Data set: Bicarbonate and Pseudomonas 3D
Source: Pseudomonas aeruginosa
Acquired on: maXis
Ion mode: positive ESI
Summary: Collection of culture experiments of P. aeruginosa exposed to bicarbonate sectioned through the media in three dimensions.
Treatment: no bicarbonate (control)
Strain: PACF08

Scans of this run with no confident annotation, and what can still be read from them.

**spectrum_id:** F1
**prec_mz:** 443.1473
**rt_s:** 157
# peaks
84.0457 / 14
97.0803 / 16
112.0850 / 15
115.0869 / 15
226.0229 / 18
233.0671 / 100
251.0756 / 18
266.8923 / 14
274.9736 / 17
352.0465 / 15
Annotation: Ion formula probably C26H20N4NaO2+. This ion alone may not settle the call.

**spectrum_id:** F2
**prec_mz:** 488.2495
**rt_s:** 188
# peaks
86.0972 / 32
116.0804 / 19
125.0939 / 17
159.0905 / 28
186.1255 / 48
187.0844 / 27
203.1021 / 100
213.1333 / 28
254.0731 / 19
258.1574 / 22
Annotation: By mass alone: 116.0804 C4H10N3O+, 86.0972 C5H12N+. Commonly read as 86.0972 (leucine or isoleucine immonium), though other structures fit. No confident formula. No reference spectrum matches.

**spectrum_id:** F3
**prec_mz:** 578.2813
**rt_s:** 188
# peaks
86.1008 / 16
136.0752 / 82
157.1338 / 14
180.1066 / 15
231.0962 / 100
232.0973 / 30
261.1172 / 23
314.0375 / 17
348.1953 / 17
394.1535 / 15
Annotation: Main product ions: 348.1953 C23H26NO2+, 261.1172 C9H17N4O5+, 231.0962 C9H15N2O5+, 136.0752 C8H10NO+. Ion formula probably C27H40N5O9+.

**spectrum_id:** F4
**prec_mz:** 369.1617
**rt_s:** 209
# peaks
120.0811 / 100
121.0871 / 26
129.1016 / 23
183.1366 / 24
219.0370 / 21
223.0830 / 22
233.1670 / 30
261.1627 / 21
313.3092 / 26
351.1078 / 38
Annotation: By mass alone: 120.0811 C8H10N+. Commonly read as 120.0811 (phenylalanine immonium), though other structures fit. No confident formula. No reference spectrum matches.

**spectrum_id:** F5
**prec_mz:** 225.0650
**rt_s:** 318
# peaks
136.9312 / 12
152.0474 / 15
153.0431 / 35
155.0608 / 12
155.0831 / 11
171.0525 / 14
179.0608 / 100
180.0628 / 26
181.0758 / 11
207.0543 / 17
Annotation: Precursor loses H2O to 207.0543, CO2 to 181.0758. Tentatively phenazine-1-carboxylic acid, O=C(O)c1cccc2nc3ccccc3nc12 (C13H8N2O2, [M+H]+). Likely class: Diazanaphthalenes.
Ranked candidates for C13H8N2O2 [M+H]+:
phenazine-1-carboxylic acid, O=C(O)c1cccc2nc3ccccc3nc12 0.56
something else 0.44

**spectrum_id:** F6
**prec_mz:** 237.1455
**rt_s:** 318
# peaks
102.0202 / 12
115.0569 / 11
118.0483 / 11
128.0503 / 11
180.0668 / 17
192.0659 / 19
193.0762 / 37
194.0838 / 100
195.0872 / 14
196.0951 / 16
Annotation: No confident formula. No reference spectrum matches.

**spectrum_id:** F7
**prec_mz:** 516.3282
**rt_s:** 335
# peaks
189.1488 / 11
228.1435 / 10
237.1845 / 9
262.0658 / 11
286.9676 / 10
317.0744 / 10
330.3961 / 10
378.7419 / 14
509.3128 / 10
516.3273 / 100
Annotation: Ion formula probably C28H47NNaO6+. This ion alone may not settle the call.

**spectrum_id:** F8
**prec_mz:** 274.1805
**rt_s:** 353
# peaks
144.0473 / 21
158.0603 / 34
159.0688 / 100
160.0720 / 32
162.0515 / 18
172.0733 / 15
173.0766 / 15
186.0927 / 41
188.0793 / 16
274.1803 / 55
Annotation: Ion C17H24NO2+, likely [M+H]+ of C17H23NO2; structure open.
